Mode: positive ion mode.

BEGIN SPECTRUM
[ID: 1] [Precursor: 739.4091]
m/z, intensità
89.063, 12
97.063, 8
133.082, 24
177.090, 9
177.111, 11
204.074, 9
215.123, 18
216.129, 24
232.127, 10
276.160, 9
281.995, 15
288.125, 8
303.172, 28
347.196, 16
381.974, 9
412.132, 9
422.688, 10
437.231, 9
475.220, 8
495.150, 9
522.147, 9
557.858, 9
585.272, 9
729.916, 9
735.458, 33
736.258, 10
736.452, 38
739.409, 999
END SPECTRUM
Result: The ion is C33H64NaO16+. Another ion of the same compound would help confirm this. Retention 4.0 min.

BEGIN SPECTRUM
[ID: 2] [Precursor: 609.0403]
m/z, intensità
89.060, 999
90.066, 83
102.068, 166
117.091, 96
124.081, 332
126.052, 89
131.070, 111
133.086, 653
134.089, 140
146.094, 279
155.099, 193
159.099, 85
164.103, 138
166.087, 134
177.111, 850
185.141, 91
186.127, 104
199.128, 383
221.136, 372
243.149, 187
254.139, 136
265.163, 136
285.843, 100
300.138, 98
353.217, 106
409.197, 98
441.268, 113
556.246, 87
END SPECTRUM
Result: By mass alone: 131.070 C6H11O3+, 89.060 C4H9O2+. Possible markers: 89.060 (polyethylene glycol unit). Formula: undetermined. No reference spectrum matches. Retention 3.9 min.

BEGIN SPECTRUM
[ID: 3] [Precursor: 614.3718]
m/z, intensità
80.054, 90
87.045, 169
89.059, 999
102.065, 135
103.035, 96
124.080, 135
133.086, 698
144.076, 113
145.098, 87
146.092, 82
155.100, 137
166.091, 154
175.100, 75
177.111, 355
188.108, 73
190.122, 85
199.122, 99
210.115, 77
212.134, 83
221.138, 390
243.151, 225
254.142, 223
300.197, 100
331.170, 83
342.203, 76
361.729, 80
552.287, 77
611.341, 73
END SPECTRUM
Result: By mass alone: 146.092 C5H12N3O2+, 144.076 C5H10N3O2+, 102.065 C3H8N3O+, 89.059 C4H9O2+. Possible markers: 89.059 (polyethylene glycol unit). Formula: undetermined. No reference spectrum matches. Retention 3.9 min.

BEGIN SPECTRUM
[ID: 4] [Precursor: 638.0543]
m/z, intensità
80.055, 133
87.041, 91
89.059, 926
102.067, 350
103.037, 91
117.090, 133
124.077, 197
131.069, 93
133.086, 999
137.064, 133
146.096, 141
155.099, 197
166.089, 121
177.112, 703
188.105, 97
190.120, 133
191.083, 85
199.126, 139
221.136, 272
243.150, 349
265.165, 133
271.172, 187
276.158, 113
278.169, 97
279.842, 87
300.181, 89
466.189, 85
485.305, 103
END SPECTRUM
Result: By mass alone: 146.096 C10H12N+, 89.059 C4H9O2+. Possible markers: 89.059 (polyethylene glycol unit). Formula: undetermined. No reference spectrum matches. Retention 4.0 min.

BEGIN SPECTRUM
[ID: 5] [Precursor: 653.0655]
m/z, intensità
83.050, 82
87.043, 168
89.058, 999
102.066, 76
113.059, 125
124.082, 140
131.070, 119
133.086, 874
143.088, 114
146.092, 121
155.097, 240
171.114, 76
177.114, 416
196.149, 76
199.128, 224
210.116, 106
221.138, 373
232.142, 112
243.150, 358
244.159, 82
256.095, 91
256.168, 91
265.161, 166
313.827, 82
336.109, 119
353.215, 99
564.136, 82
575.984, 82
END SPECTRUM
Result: By mass alone: 146.092 C5H12N3O2+, 133.086 C6H13O3+, 87.043 C4H7O2+. Possible markers: 133.086 (polyethylene glycol unit). Formula: undetermined. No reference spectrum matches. Retention 4.0 min.

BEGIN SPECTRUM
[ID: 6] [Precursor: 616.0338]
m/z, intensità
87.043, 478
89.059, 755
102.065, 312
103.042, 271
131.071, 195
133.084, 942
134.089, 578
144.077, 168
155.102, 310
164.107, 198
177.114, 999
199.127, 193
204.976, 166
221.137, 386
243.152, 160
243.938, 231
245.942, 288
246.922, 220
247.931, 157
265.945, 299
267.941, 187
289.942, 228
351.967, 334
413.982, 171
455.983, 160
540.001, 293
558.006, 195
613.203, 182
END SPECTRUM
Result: By mass alone: 164.107 C10H14NO+, 102.065 C3H8N3O+, 89.059 C4H9O2+. Possible markers: 89.059 (polyethylene glycol unit). Formula: undetermined. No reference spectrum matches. Retention 3.9 min.

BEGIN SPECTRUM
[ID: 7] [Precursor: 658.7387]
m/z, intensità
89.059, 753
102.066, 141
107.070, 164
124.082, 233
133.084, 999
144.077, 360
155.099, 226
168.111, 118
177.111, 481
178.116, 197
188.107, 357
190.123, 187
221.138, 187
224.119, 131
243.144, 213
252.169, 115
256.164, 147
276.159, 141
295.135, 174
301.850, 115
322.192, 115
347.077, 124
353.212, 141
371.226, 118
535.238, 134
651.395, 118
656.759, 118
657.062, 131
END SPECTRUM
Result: By mass alone: 107.070 C4H11O3+, 102.066 C3H8N3O+, 89.059 C4H9O2+. Possible markers: 89.059 (polyethylene glycol unit). Formula: undetermined. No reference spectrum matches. Retention 4.0 min.

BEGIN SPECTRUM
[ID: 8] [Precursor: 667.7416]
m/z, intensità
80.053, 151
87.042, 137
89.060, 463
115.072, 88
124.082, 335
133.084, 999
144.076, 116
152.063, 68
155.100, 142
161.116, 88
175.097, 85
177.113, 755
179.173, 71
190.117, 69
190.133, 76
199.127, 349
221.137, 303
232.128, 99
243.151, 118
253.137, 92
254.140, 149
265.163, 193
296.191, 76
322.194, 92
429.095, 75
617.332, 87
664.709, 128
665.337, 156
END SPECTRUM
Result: By mass alone: 144.076 C5H10N3O2+, 89.060 C4H9O2+. Possible markers: 89.060 (polyethylene glycol unit). Formula: undetermined. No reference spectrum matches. Retention 4.0 min.

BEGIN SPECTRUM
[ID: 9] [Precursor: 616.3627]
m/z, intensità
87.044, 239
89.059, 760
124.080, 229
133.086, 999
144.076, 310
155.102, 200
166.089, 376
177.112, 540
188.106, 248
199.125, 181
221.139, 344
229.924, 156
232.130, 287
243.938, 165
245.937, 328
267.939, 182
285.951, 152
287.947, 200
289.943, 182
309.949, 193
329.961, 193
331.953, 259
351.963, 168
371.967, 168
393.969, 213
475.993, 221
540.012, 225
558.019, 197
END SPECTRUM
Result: Best ion formula, uncertain: C26H54N3O13+. This scan alone may not settle the call. Retention 3.9 min.

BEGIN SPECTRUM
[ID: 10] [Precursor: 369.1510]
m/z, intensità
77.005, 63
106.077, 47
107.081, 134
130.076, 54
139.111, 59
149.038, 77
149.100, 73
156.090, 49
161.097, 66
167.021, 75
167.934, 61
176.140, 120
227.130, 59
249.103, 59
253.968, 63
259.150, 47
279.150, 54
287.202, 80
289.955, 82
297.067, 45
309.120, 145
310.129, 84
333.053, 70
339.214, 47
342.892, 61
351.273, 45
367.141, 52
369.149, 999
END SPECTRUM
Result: Best ion formula, uncertain: C16H26NaO8+. This scan alone may not settle the call. Retention 4.0 min.

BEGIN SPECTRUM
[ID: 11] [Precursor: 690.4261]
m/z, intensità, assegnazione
87.044, 61, C4H7O2+
89.059, 126, C4H9O2+
133.085, 171, C6H13O3+
177.110, 79, 
215.128, 999, C11H19O4+
216.131, 112, 
259.154, 120, C13H23O5+
260.158, 64, 
295.690, 42, 
303.182, 166, C18H25NO3+•
304.178, 49, 
347.205, 78, C17H31O7+
391.233, 50, 
435.261, 70, 
655.394, 84, 
656.398, 56, 
673.399, 113, C31H61O15+ loss of NH3
674.412, 55, 
690.427, 784, C31H64NO15+ precursor
END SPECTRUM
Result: Best ion formula, uncertain: C31H64NO15+. Another ion of the same compound would help confirm this. (p = 0.70). Retention 3.9 min.

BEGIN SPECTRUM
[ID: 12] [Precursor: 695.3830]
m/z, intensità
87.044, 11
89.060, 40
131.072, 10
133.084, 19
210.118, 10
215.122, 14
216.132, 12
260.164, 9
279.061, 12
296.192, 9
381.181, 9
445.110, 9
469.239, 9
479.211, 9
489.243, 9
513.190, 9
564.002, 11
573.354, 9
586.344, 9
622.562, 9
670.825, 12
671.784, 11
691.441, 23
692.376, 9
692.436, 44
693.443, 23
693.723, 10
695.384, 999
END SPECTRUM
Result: The ion is C31H60NaO15+. Another ion of the same compound would help confirm this. Retention 4.0 min.

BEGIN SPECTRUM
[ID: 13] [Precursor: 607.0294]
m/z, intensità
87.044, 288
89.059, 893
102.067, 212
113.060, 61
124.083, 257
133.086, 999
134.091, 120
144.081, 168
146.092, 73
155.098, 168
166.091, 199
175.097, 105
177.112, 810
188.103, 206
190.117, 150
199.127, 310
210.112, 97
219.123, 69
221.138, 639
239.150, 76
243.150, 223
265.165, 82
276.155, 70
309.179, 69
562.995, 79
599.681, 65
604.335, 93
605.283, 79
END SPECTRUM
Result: By mass alone: 146.092 C5H12N3O2+, 144.081 C10H10N+, 133.086 C6H13O3+, 113.060 C6H9O2+, 89.059 C4H9O2+, 87.044 C4H7O2+. Possible markers: 133.086 (polyethylene glycol unit), 89.059 (polyethylene glycol unit). Formula: undetermined. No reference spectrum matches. Retention 3.9 min.

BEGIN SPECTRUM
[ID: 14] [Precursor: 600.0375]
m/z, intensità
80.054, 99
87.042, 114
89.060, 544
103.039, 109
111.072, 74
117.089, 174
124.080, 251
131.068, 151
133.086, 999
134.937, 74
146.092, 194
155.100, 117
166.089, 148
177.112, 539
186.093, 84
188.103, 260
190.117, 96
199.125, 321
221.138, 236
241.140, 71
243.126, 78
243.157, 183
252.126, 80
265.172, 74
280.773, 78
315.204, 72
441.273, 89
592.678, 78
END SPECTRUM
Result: By mass alone: 133.086 C6H13O3+, 103.039 C4H7O3+, 89.060 C4H9O2+. Possible markers: 133.086 (polyethylene glycol unit), 89.060 (polyethylene glycol unit). Formula: undetermined. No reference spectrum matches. Retention 3.9 min.

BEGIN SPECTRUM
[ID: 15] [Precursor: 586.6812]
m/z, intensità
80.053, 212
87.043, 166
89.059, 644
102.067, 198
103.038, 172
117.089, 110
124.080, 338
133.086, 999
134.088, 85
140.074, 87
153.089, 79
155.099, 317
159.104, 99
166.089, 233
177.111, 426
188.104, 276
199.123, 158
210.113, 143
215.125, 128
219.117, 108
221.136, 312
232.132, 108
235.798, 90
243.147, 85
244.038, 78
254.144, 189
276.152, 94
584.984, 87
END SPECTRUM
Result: By mass alone: 103.038 C4H7O3+, 89.059 C4H9O2+. Possible markers: 89.059 (polyethylene glycol unit). Formula: undetermined. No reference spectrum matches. Retention 3.9 min.

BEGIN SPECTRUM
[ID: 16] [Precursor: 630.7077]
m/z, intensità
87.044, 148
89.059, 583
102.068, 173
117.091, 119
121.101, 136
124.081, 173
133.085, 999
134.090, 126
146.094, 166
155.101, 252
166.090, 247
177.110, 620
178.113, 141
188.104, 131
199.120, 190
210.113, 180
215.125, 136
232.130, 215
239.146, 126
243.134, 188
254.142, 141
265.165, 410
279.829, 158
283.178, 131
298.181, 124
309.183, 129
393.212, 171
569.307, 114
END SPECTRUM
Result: By mass alone: 121.101 C9H13+, 117.091 C6H13O2+, 89.059 C4H9O2+, 87.044 C4H7O2+. Possible markers: 89.059 (polyethylene glycol unit). Formula: undetermined. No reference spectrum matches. Retention 4.0 min.

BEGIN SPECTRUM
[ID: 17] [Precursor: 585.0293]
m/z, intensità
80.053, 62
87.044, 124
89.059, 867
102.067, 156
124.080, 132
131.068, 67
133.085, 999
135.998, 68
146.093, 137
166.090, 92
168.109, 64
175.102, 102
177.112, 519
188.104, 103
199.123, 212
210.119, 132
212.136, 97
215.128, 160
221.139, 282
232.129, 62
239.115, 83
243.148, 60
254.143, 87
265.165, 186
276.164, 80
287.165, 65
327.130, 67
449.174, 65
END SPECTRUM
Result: By mass alone: 89.059 C4H9O2+, 87.044 C4H7O2+. Possible markers: 89.059 (polyethylene glycol unit). Formula: undetermined. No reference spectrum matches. Retention 3.9 min.

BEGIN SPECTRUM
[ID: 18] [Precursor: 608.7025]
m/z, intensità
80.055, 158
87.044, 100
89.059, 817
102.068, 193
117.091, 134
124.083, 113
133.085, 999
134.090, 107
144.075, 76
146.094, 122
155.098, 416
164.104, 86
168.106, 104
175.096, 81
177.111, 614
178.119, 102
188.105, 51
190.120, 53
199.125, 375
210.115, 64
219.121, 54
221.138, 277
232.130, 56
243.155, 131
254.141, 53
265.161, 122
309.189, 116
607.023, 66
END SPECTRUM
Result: By mass alone: 89.059 C4H9O2+, 87.044 C4H7O2+. Possible markers: 89.059 (polyethylene glycol unit). Formula: undetermined. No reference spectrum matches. Retention 3.9 min.

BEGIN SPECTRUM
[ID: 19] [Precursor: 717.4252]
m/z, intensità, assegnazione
89.058, 175, 
133.084, 183, 
175.094, 77, 
177.122, 51, 
197.118, 100, C11H17O3+
215.127, 999, C11H19O4+
216.130, 205, 
221.134, 45, 
234.081, 60, 
241.135, 52, 
259.158, 148, 
303.180, 112, C15H27O6+
304.175, 58, 
347.206, 81, C17H31O7+
369.147, 52, C25H21O3+
427.251, 44, C19H39O10+
433.235, 43, 
510.765, 43, 
694.045, 44, 
699.417, 194, C33H63O15+ loss of H2O
700.422, 112, 
714.390, 43, 
717.431, 107, C33H65O16+ precursor
END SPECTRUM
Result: Best ion formula, uncertain: C33H65O16+. This scan alone may not settle the call. (p = 0.75). Retention 4.0 min.

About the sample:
Organism or sample type: Homo sapiens
Instrument: maXis impact HD
Study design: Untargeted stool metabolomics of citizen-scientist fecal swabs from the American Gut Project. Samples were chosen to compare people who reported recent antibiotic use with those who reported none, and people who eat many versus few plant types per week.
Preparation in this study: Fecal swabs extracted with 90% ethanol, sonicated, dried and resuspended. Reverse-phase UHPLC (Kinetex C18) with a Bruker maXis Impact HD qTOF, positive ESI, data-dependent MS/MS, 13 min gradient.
Material: stool (fecal swab)
Method: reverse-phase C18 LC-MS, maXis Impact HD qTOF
Extract: 90% ethanol-water
Study: American Gut Phase 1 - Metabolomics
